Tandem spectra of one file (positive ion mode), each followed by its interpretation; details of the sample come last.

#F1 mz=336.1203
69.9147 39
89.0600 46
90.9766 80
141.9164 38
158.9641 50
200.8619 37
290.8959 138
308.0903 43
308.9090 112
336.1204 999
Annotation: The ion is C18H19NNaO4+. This ion alone may not settle the call. Observed at 7.3 min.

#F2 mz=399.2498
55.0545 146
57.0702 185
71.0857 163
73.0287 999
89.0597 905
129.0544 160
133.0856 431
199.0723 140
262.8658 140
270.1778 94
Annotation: Likely Tri(butoxyethyl)phosphate, CCCCOCCOP(=O)(OCCOCCCC)OCCOCCCC (C18H39O7P, [M+H]+). Estimated probability 0.70. Observed at 7.4 min.
Peak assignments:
199.0723 = C6H16O5P+
133.0856 = C6H13O3+
129.0544 = C6H9O3+
89.0597 = C4H9O2+
73.0287 = C3H5O2+
71.0857 = C5H11+
57.0702 = C4H9+ (piece *CCCC)
55.0545 = C4H7+
Chance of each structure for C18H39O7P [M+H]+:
Tri(butoxyethyl)phosphate, CCCCOCCOP(=O)(OCCOCCCC)OCCOCCCC, p=0.70
something else, p=0.30

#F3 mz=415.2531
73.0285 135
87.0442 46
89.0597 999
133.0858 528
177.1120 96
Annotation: Tentatively Nonaethylene glycol, OCCOCCOCCOCCOCCOCCOCCOCCOCCO (C18H38O10, [M+H]+). Estimated probability 0.54. Observed at 7.1 min.
Peak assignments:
177.1120 = C8H17O4+
133.0858 = C6H13O3+
89.0597 = C4H9O2+
87.0442 = C4H7O2+
73.0285 = C3H5O2+
Chance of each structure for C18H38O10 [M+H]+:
Nonaethylene glycol, OCCOCCOCCOCCOCCOCCOCCOCCOCCO, p=0.54
something else, p=0.46

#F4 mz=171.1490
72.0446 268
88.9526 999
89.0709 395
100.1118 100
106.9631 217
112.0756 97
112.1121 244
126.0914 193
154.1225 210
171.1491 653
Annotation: Ion C9H19N2O+, likely [M+H]+ of C9H18N2O; structure open. Estimated probability 0.83. Observed at 7.1 min.
Peak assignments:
171.1491 = C9H19N2O+ (precursor)
154.1225 = C9H16NO+
126.0914 = C7H12NO+
112.1121 = C7H14N+
112.0756 = C6H10NO+
100.1118 = C6H14N+
89.0709 = C3H9N2O+
72.0446 = C3H6NO+

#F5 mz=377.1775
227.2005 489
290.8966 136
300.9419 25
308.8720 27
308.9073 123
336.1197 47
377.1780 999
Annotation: Best ion formula, uncertain: C15H30NaO9+. This ion alone may not settle the call. Estimated probability 0.83. Observed at 7.0 min.

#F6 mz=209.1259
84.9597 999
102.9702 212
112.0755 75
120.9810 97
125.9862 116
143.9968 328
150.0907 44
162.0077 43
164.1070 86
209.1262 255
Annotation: Best ion formula, uncertain: C9H18N2NaO2+. This ion alone may not settle the call. Much of the strong signal is not assigned to this ion. Observed at 7.0 min.

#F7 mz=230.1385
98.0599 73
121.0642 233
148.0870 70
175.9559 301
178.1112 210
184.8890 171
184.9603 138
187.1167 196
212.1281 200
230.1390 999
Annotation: Best ion formula, uncertain: C11H20NO4+. Observed at 7.0 min.

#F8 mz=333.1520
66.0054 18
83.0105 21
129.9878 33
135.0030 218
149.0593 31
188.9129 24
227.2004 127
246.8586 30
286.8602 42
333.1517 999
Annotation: Best ion formula, uncertain: C18H22NO5+. The selected precursor is its M+1 isotope peak. Observed at 7.1 min.

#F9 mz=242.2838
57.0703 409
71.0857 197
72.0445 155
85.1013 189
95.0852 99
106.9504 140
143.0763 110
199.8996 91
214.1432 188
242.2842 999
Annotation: The ion is C16H36N+. This scan alone may not settle the call. Observed at 7.1 min.

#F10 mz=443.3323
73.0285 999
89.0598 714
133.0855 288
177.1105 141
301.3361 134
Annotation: Ion C23H48NaO6+, likely [M+Na]+ of C23H48O6; structure open. Likely class: Organooxygen compounds. This ion alone may not settle the call. Estimated probability 0.86. Observed at 7.3 min.
Peak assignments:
73.0285 = C3H5O2+

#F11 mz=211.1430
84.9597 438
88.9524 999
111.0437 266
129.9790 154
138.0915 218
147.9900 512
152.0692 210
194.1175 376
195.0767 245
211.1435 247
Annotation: Best ion formula, uncertain: C11H19N2O2+. This scan alone may not settle the call. Much of the strong signal is not assigned to this ion. Observed at 6.9 min.

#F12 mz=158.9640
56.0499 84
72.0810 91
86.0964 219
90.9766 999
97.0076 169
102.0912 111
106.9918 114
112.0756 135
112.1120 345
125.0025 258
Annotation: Unknown. Observed at 7.2 min.

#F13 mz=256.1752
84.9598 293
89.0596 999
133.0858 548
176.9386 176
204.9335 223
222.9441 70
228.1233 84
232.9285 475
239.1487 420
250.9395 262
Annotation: Tentatively pentaethylene glycol, OCCOCCOCCOCCOCCO (C10H22O6, [M+NH4]+). Estimated probability 0.64. Observed at 7.4 min.
Peak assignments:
239.1487 = C10H23O6+
133.0858 = C6H13O3+
89.0596 = C4H9O2+
Chance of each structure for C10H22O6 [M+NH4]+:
pentaethylene glycol, OCCOCCOCCOCCOCCO, p=0.64
something else, p=0.36

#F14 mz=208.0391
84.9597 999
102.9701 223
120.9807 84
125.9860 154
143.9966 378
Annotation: Likely calcium adduct ion: CaC7H10N3O2+. Estimated probability 0.80. Observed at 6.9 min.

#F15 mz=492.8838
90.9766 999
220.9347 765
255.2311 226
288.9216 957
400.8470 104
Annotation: Reads as inorganic or metal-containing ion. Estimated probability 0.80. Observed at 7.1 min.

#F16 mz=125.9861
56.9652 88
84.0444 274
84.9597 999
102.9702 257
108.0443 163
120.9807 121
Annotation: Likely calcium adduct ion: CaC3H4NO2+. Estimated probability 0.65. Observed at 7.4 min.

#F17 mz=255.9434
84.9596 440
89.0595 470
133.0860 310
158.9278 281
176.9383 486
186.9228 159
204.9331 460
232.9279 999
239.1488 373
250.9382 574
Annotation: Reads as inorganic or metal-containing ion. Estimated probability 0.80. Observed at 7.0 min.

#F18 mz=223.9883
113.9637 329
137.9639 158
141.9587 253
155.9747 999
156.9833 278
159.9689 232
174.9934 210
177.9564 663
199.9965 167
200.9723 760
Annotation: Reads as inorganic or metal-containing ion. Estimated probability 0.80. Observed at 7.1 min.

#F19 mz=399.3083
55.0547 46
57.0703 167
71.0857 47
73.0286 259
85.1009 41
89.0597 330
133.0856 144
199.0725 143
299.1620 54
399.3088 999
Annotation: Ion C21H44NaO5+, likely [M+Na]+ of C21H44O5; structure open. Likely class: Organooxygen compounds. This ion alone may not settle the call. Estimated probability 0.84. Observed at 7.3 min.
Peak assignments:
399.3088 = C21H44NaO5+ (precursor)
85.1009 = C6H13+
73.0286 = C3H5O2+
71.0857 = C5H11+
57.0703 = C4H9+
55.0547 = C4H7+

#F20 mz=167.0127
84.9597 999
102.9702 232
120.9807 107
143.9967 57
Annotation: Reads as inorganic or metal-containing ion. Estimated probability 0.80. Observed at 7.2 min.

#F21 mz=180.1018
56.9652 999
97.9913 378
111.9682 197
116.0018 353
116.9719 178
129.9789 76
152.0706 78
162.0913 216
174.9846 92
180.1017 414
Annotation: Ion C10H14NO2+, likely [M+H]+ of C10H13NO2; structure open. Much of the strong signal is not assigned to this ion. Observed at 7.1 min.

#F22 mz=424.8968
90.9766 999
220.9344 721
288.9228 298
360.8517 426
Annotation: Reads as inorganic or metal-containing ion. This scan alone may not settle the call. Estimated probability 0.65. Observed at 7.4 min.

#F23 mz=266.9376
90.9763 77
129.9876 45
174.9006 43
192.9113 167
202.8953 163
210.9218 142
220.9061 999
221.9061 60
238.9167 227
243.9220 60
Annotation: Reads as inorganic or metal-containing ion. Estimated probability 0.80. Observed at 7.0 min.

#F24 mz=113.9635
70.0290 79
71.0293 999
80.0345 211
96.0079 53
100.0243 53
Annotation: Likely iron adduct ion: FeC2H4NO+. This scan alone may not settle the call. Estimated probability 0.95. Observed at 7.4 min.

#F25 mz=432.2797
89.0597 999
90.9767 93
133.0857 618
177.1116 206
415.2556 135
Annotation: Likely Nonaethylene glycol, OCCOCCOCCOCCOCCOCCOCCOCCOCCO (C18H38O10, [M+NH4]+). Likely class: Organooxygen compounds. Estimated probability 0.87. Observed at 7.1 min.
Peak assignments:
415.2556 = C18H39O10+
177.1116 = C8H17O4+ (piece *CCOCCOCCOCCO)
133.0857 = C6H13O3+ (piece *CCOCCOCCO)
89.0597 = C4H9O2+ (piece *CCOCCO)
Chance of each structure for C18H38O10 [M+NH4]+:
Nonaethylene glycol, OCCOCCOCCOCCOCCOCCOCCOCCOCCO, p=0.87
something else, p=0.13

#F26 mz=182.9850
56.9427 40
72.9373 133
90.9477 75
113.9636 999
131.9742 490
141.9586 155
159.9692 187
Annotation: Reads as inorganic or metal-containing ion. Estimated probability 0.80. Observed at 7.0 min.

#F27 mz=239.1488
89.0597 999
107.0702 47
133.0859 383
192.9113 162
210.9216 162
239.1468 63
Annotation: Likely pentaethylene glycol, OCCOCCOCCOCCOCCO (C10H22O6, [M+H]+). Likely class: Organooxygen compounds. Estimated probability 0.85. Observed at 7.1 min.
Peak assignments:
239.1468 = C10H23O6+ (precursor)
133.0859 = C6H13O3+ (piece *CCOCCOCCO)
107.0702 = C4H11O3+ (piece *OCCOCCO)
89.0597 = C4H9O2+ (piece *CCOCCO)
Chance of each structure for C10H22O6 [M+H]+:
pentaethylene glycol, OCCOCCOCCOCCOCCO, p=0.85
something else, p=0.15

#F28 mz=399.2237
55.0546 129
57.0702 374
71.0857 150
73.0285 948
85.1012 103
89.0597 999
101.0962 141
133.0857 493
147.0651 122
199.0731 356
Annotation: Ion C17H35O10+, likely [M+H]+ of C17H34O10; structure open. This scan alone may not settle the call. Estimated probability 0.75. Observed at 7.0 min.
Peak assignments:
147.0651 = C6H11O4+
133.0857 = C6H13O3+
101.0962 = C6H13O+
89.0597 = C4H9O2+
85.1012 = C6H13+
73.0285 = C3H5O2+
71.0857 = C5H11+
57.0702 = C4H9+
55.0546 = C4H7+
Chance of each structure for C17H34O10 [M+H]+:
O=COCCOCCOCCOCCOCCOCCOCCOCCO (in silico), p=0.12
O=C(O)CCOCCOCCOCCOCCOCCOCCOCCO, p=0.11
something else, p=0.77

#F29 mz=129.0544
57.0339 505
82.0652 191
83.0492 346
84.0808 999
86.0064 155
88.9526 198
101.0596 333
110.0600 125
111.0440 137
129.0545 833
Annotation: Mass differences fit H2O to 111.0440, CO to 101.0596, CH2O2 to 83.0492. Fragments with one fitting formula: 111.0440 C6H7O2+, 101.0596 C5H9O2+, 83.0492 C5H7O+, 57.0339 C3H5O+. Observed at 7.0 min.

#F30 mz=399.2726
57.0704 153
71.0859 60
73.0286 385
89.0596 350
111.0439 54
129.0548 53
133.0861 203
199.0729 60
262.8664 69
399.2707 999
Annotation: Ranked ion formulas (unconfirmed): C22H39O6+, score 0.69. Top candidate: [M+H]+ of C22H38O6. If C22H39O6+: assigned ions: 129.0548 C6H9O3+, 111.0439 C6H7O2+, 73.0286 C3H5O2+, 71.0859 C5H11+, 57.0704 C4H9+. Observed at 7.4 min.

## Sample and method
MS platform: Q Exactive
Study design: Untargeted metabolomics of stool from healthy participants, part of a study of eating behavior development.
Run type: standard
Method: C18 RP-UHPLC, Q Exactive, positive mode
Data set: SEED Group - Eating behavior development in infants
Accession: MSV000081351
